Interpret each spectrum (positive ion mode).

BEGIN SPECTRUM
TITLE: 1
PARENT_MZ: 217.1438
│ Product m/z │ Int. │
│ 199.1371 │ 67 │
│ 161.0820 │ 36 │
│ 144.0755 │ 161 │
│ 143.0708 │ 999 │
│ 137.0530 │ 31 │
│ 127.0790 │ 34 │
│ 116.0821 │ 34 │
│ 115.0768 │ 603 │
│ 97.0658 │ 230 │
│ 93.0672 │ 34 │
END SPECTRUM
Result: Formula candidates: C11H21O4+ (score 0.90, explains 45%). The first would be C11H20O4 as [M+H]+. Under C11H21O4+: peaks explained: 143.0708 C7H11O3+, 115.0768 C6H11O2+, 97.0658 C6H9O+. It comes off at 6.4 min.

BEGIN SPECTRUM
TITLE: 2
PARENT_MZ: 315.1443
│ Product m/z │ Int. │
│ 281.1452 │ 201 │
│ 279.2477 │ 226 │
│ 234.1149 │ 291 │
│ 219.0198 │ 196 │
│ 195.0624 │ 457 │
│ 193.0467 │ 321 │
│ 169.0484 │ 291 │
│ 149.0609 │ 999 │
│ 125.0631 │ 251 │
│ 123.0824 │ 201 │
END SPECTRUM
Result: No confident match or formula. It comes off at 6.9 min.

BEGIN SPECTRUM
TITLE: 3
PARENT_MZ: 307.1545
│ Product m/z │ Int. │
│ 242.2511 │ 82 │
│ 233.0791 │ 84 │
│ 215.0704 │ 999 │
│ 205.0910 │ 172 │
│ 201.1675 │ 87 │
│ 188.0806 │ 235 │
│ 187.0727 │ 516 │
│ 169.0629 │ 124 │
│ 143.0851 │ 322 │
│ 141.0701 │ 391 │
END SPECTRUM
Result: Ion C17H23O5+, likely [M+H]+ of C17H22O5; structure open. Much of the strong signal is not assigned to this ion. It comes off at 6.9 min.

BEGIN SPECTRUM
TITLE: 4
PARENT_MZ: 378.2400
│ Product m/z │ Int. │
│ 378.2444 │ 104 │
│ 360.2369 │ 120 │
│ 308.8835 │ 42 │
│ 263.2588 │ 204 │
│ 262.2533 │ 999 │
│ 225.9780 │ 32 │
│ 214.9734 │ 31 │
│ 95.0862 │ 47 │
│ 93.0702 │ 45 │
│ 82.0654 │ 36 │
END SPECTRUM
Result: The ion is C18H37NO5P+. Much of the strong signal is not assigned to this ion. It comes off at 7.1 min.

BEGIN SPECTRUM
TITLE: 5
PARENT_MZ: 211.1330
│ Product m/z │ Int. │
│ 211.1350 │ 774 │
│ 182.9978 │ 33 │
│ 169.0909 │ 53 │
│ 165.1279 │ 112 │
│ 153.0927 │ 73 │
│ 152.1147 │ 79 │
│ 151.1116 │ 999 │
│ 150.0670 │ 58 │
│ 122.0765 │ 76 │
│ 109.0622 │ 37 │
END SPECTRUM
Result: Ion C12H19O3+, likely [M+H]+ of C12H18O3; structure open. It comes off at 7.2 min.

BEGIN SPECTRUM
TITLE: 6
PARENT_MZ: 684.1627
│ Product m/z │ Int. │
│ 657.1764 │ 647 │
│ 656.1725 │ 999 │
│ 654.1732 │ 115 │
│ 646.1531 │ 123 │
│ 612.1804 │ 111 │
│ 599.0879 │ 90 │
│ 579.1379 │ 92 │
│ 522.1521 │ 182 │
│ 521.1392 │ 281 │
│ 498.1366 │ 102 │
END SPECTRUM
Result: Mass differences fit CO to 656.1725. It comes off at 7.4 min.

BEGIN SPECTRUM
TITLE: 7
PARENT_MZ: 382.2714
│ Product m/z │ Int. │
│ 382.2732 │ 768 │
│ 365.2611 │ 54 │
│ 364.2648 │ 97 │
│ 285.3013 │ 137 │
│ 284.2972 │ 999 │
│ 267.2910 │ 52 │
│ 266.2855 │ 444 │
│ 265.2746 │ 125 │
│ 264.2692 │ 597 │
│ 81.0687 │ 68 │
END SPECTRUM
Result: Lipid SPBP 18:0;O2 (C18H40NO5P, [M+H]+); chains and positions are not fixed. It comes off at 7.7 min.

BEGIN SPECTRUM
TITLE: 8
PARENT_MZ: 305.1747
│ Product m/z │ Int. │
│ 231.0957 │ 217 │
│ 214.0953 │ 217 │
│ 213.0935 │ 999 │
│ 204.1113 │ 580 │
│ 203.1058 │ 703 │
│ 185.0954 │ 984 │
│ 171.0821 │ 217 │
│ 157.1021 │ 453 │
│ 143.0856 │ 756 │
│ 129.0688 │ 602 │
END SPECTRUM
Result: Best ion formula, uncertain: C18H25O4+. It comes off at 7.8 min.

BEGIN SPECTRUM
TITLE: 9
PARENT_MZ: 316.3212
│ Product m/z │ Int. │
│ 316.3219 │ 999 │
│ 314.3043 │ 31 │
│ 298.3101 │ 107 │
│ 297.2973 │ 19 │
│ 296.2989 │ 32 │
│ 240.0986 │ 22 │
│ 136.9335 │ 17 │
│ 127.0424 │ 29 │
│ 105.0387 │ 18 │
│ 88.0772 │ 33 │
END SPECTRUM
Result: Best ion formula, uncertain: C19H42NO2+. It comes off at 8.0 min.

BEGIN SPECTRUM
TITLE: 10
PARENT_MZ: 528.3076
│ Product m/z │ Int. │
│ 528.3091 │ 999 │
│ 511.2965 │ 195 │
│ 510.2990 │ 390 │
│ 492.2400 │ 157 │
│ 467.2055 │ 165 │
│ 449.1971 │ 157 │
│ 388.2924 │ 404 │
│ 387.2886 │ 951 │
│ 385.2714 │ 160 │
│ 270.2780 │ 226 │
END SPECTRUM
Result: Best ion formula, uncertain: C27H47NO7P+. It comes off at 8.3 min.

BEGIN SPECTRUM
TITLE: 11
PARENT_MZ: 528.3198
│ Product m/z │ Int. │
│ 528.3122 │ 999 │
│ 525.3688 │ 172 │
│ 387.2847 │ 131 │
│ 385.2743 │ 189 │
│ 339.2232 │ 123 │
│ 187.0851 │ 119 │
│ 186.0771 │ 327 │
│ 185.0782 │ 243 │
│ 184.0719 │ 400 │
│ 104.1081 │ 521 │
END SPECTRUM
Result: Fragments with one fitting formula: 104.1081 C5H14NO+. It comes off at 8.5 min.

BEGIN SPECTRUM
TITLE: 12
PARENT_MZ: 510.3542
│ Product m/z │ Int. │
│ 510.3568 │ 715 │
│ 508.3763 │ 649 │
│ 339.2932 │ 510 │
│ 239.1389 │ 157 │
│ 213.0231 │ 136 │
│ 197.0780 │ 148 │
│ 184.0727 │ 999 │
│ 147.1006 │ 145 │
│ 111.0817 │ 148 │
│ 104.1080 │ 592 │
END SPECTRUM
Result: Best ion formula, uncertain: C25H53NO7P+. It comes off at 8.9 min.

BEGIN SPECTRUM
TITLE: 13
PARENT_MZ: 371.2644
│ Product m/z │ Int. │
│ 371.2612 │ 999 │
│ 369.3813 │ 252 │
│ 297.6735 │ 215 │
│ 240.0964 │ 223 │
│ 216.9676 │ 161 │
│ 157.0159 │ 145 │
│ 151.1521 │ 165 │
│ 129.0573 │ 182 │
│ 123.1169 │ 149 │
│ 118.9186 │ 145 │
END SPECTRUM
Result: Fragments with one fitting formula: 123.1169 C9H15+. It comes off at 9.6 min.

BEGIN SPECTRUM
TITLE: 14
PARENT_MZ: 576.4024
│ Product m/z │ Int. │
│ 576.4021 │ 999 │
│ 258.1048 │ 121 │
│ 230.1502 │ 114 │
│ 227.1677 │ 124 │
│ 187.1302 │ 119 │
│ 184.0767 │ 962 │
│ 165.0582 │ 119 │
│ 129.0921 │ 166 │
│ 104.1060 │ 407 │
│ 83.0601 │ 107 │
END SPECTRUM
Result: Fragments with one fitting formula: 129.0921 C7H13O2+. It comes off at 9.6 min.

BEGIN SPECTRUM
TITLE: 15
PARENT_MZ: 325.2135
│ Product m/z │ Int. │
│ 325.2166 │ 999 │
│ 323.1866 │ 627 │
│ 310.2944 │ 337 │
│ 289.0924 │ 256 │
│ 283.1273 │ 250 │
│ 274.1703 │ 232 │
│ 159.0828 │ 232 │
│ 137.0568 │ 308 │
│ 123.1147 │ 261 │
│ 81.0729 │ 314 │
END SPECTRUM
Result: The ion is C20H30NaO2+. Another ion of the same compound would help confirm this. Much of the strong signal is not assigned to this ion. It comes off at 9.9 min.

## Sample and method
Sample origin: Mus musculus
Acquired on: maXis 4G
Preparation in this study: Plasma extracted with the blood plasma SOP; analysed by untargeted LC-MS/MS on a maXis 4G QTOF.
Group: germ-free mouse
Study: Nobel twin study blood plasma
